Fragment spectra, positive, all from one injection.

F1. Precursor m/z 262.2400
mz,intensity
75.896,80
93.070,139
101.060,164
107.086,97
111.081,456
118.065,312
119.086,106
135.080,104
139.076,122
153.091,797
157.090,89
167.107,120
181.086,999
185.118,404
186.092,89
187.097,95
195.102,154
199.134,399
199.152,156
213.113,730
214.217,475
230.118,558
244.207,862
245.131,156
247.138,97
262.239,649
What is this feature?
No annotation. tR 444 s.

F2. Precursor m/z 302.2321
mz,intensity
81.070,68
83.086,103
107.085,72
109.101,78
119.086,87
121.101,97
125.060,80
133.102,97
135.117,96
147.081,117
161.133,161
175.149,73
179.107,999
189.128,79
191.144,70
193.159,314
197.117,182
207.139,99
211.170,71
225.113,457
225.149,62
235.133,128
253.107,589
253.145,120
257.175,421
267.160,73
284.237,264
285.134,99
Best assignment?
Neutral losses: C2H7N to 257.175. Fragments with one fitting formula: 109.101 C8H13+, 83.086 C6H11+, 81.070 C6H9+. tR 460 s.

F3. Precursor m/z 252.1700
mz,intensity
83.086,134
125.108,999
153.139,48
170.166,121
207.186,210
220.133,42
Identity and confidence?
Tentative formulas, best first: C13H22N3O2+, score 0.16. Fragments with one fitting formula: 125.108 C7H13N2+, 83.086 C6H11+. tR 447 s.

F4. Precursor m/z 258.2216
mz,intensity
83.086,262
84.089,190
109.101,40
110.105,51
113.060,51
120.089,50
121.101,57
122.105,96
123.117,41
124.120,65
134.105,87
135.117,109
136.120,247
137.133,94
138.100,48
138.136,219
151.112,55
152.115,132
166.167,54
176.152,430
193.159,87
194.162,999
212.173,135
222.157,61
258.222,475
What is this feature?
Fragments with one fitting formula: 137.133 C10H17+, 135.117 C10H15+, 121.101 C9H13+, 83.086 C6H11+. tR 457 s.

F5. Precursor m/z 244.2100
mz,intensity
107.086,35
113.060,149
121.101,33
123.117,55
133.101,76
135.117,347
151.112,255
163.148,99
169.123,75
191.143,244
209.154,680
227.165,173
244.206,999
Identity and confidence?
Unassigned. tR 468 s.

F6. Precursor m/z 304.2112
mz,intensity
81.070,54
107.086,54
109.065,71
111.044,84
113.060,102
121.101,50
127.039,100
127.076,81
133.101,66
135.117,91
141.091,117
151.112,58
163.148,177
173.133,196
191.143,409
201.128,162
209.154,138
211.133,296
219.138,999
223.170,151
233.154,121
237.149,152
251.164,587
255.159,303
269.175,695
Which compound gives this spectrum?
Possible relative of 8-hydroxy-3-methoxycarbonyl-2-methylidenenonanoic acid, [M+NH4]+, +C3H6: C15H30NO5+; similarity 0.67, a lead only. Tentative formulas, best first: C15H30NO5+, score 0.55. If C15H30NO5+: assigned ions: 269.175 C15H25O4+, 255.159 C14H23O4+, 251.164 C15H23O3+, 237.149 C14H21O3+, 233.154 C15H21O2+, 223.170 C14H23O2+, 219.138 C14H19O2+, 211.133 C12H19O3+, 209.154 C13H21O2+, 201.128 C14H17O+, 191.143 C13H19O+, 173.133 C13H17+, 163.148 C12H19+, 151.112 C10H15O+, 141.091 C8H13O2+, 135.117 C10H15+, 133.101 C10H13+, 127.076 C7H11O2+, 127.039 C6H7O3+, 121.101 C9H13+, 113.060 C6H9O2+, 111.044 C6H7O2+, 109.065 C7H9O+, 107.086 C8H11+, 81.070 C6H9+. Neutral losses: H2O + NH3 to 269.175. tR 461 s.

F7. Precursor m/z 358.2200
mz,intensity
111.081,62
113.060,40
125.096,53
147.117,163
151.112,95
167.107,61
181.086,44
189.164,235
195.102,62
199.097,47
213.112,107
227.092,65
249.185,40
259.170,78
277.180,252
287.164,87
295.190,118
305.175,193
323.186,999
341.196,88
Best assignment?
Fragments with one fitting formula: 151.112 C10H15O+, 147.117 C11H15+, 125.096 C8H13O+, 111.081 C7H11O+. tR 456 s.

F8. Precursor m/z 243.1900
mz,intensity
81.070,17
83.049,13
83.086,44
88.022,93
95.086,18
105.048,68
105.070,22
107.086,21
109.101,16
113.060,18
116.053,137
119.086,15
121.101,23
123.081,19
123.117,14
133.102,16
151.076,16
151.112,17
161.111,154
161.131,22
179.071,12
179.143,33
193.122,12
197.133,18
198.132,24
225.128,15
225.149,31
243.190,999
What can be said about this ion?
Tentative composition C13H27N2S+. A better scan would help confirm this. Estimated probability 0.89. tR 438 s.
Assigned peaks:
  m/z 243.190 precursor
  m/z 198.132 C11H20NS+ (C2H7N lost)
  m/z 161.111 C7H17N2S+ (C6H10 lost)
  m/z 133.102 C10H13+ (C3H14N2S lost)
  m/z 123.117 C9H15+ (C4H12N2S lost)
  m/z 121.101 C9H13+ (C4H14N2S lost)
  m/z 119.086 C9H11+ (C4H16N2S lost)
  m/z 116.053 C5H10NS+ (C8H17N lost)
  m/z 109.101 C8H13+ (C5H14N2S lost)
  m/z 107.086 C8H11+ (C5H16N2S lost)
  m/z 105.070 C8H9+ (C5H18N2S lost)
  m/z 105.048 C3H9N2S+ (C10H18 lost)
  m/z 95.086 C7H11+ (C6H16N2S lost)
  m/z 88.022 C3H6NS+ (C10H21N lost)
  m/z 83.086 C6H11+ (C7H16N2S lost)
  m/z 81.070 C6H9+ (C7H18N2S lost)

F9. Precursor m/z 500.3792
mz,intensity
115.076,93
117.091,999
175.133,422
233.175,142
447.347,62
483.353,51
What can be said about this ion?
Likely PPG (8), CC(O)COC(C)COC(C)COC(C)COC(C)COC(C)COC(C)COC(C)CO (C24H50O9, [M+NH4]+). Likely class: Organooxygen compounds. Estimated probability 0.77. tR 463 s.
Assigned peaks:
  m/z 483.353 C24H51O9+ (NH3 lost)
  m/z 233.175 C12H25O4+
  m/z 175.133 C9H19O3+
  m/z 117.091 C6H13O2+
  m/z 115.076 C6H11O2+
Candidates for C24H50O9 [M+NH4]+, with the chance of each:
  PPG (8), CC(O)COC(C)COC(C)COC(C)COC(C)COC(C)COC(C)COC(C)CO 0.77
  OCCCOCCCOCCCOCCCOCCCOCCCOCCCOCCCO 0.05
  CC(O)COC(C)COC(C)COC(C)COCC(C)OCC(C)OCC(C)OCC(C)O 0.04
  something else 0.14

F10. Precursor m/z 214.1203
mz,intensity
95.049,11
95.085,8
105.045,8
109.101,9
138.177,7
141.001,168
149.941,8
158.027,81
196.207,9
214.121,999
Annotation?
Composition C12H17NNaO+; not identified further. Another ion of the same compound would help confirm this. tR 468 s.

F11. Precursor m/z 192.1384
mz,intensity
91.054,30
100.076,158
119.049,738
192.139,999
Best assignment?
Tentatively DEET, CCN(CC)C(=O)c1cccc(C)c1 (C12H17NO, [M+H]+). Likely class: Benzene and substituted derivatives. Estimated probability 0.52. tR 443 s.
Assigned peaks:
  m/z 192.139 precursor
  m/z 119.049 C8H7O+ (C4H11N lost)
  m/z 100.076 C5H10NO+ (C7H8 lost)
  m/z 91.054 C7H7+ (C5H11NO lost)
Candidates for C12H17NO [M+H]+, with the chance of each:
  DEET, CCN(CC)C(=O)c1cccc(C)c1 0.52
  something else 0.48

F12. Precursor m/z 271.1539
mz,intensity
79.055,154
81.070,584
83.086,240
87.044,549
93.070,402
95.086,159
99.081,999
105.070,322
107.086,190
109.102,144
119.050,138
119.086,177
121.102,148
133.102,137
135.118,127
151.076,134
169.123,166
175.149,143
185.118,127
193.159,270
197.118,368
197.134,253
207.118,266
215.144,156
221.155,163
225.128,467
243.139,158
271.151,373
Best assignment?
Tentative composition C14H23O5+. Estimated probability 0.53. tR 438 s.
Assigned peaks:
  m/z 197.118 C11H17O3+ (C3H6O2 lost)
  m/z 193.159 C13H21O+ (CH2O4 lost)
  m/z 185.118 C10H17O3+ (C4H6O2 lost)
  m/z 175.149 C13H19+ (CH4O5 lost)
  m/z 169.123 C10H17O2+ (C4H6O3 lost)
  m/z 151.076 C9H11O2+ (C5H12O3 lost)
  m/z 135.118 C10H15+ (C4H8O5 lost)
  m/z 133.102 C10H13+ (C4H10O5 lost)
  m/z 121.102 C9H13+ (C5H10O5 lost)
  m/z 119.086 C9H11+ (C5H12O5 lost)
  m/z 119.050 C8H7O+ (C6H16O4 lost)
  m/z 109.102 C8H13+ (C6H10O5 lost)
  m/z 107.086 C8H11+ (C6H12O5 lost)
  m/z 105.070 C8H9+ (C6H14O5 lost)
  m/z 99.081 C6H11O+ (C8H12O4 lost)
  m/z 95.086 C7H11+ (C7H12O5 lost)
  m/z 93.070 C7H9+ (C7H14O5 lost)
  m/z 87.044 C4H7O2+ (C10H16O3 lost)
  m/z 83.086 C6H11+ (C8H12O5 lost)
  m/z 81.070 C6H9+ (C8H14O5 lost)
  m/z 79.055 C6H7+ (C8H16O5 lost)

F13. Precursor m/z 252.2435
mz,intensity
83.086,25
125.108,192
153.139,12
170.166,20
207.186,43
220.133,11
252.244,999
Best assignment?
Tentatively 2,3-dicyclohexyl-1,1-dimethylguanidine, CN(C)C(=NC1CCCCC1)NC1CCCCC1 (C15H29N3, [M+H]+). Likely class: Organonitrogen compounds. Estimated probability 0.51. tR 448 s.
Assigned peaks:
  m/z 252.244 precursor
  m/z 207.186 C13H23N2+ (C2H7N lost)
  m/z 170.166 C9H20N3+ (C6H10 lost)
  m/z 153.139 C9H17N2+ (C6H13N lost)
  m/z 125.108 C7H13N2+ (C8H17N lost)
  m/z 83.086 C6H11+ (C9H19N3 lost)
Candidates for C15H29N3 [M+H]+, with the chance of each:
  2,3-dicyclohexyl-1,1-dimethylguanidine, CN(C)C(=NC1CCCCC1)NC1CCCCC1 0.51
  something else 0.49

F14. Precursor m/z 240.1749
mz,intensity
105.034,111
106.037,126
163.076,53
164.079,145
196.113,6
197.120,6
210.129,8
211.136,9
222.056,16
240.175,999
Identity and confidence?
Tentative composition C17H22N+. Another ion of the same compound would help confirm this. tR 442 s.

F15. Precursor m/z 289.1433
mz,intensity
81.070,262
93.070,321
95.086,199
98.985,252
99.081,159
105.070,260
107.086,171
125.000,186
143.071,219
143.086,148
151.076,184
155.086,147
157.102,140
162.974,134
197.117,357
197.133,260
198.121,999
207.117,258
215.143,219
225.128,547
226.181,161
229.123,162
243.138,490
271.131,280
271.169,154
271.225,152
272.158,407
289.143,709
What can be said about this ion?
Composition C17H21O4+; not identified further. Estimated probability 1.00. tR 441 s.
Assigned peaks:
  m/z 289.143 precursor
  m/z 243.138 C16H19O2+ (CH2O2 lost)
  m/z 229.123 C15H17O2+ (C2H4O2 lost)
  m/z 225.128 C16H17O+ (CH2O2 + H2O lost)
  m/z 215.143 C15H19O+ (C2H2O3 lost)
  m/z 207.117 C16H15+ (CH6O4 lost)
  m/z 197.133 C15H17+ (C2H4O4 lost)
  m/z 197.117 C11H17O3+ (C6H4O lost)
  m/z 157.102 C12H13+ (C5H8O4 lost)
  m/z 155.086 C12H11+ (C5H10O4 lost)
  m/z 151.076 C9H11O2+ (C8H10O2 lost)
  m/z 143.086 C11H11+ (C6H10O4 lost)
  m/z 143.071 C7H11O3+ (C10H10O lost)
  m/z 107.086 C8H11+ (C9H10O4 lost)
  m/z 105.070 C8H9+ (C9H12O4 lost)
  m/z 99.081 C6H11O+ (C11H10O3 lost)
  m/z 95.086 C7H11+ (C10H10O4 lost)
  m/z 93.070 C7H9+ (C10H12O4 lost)
  m/z 81.070 C6H9+

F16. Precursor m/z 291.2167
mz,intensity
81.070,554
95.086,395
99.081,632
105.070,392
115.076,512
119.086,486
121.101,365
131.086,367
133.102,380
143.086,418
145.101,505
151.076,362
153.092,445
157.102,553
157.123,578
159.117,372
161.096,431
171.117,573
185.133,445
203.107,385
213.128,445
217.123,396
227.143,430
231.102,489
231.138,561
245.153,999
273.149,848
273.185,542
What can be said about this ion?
Tentative composition C15H31O5+. A better scan would help confirm this. tR 447 s.

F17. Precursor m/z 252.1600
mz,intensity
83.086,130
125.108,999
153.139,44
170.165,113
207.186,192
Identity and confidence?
Composition C14H22NO3+; not identified further. A better scan would help confirm this. tR 446 s.

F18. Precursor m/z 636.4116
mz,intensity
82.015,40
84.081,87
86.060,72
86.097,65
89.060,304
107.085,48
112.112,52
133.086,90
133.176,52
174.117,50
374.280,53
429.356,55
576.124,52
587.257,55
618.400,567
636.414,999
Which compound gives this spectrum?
Ion C35H58NO9+, likely [M+H]+ of C35H57NO9; structure open. A better scan would help confirm this. Estimated probability 0.72. tR 440 s.
Assigned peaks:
  m/z 636.414 precursor
  m/z 618.400 C35H56NO8+ (H2O lost)
  m/z 112.112 C7H14N+
  m/z 107.085 C8H11+
  m/z 86.097 C5H12N+
  m/z 86.060 C4H8NO+
  m/z 84.081 C5H10N+

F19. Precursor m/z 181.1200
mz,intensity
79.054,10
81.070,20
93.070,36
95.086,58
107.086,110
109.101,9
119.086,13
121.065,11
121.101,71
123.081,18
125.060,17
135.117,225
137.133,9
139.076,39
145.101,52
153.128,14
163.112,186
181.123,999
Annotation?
Fragments with one fitting formula: 123.081 C8H11O+, 121.065 C8H9O+, 107.086 C8H11+. tR 470 s.

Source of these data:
Source given for the study: environmental samples
MS platform: Q Exactive
Preparation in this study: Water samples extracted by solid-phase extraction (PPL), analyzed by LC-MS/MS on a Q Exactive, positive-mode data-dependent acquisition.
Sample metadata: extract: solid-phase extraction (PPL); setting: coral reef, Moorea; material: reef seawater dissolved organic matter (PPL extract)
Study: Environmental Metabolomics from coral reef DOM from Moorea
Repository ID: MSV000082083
